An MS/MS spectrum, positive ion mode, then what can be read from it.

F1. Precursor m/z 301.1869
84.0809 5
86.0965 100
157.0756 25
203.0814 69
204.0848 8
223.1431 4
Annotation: Small ions: 86.0965 C5H12N+. Often a marker: 86.0965 (leucine or isoleucine immonium); isomers are possible. Formula candidates: C13H25N4O4+, score 0.28. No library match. Eluted at 3.0 min.

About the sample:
Source: Mus musculus
Acquired on: Q Exactive
Preparation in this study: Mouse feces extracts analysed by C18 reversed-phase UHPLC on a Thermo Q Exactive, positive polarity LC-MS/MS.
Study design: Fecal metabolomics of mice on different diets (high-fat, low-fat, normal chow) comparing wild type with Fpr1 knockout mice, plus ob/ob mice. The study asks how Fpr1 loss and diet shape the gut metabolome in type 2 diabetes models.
Sample: medium: low-fat diet; genotype: wild type; material: feces
Dataset: SEED - Fpr1
MassIVE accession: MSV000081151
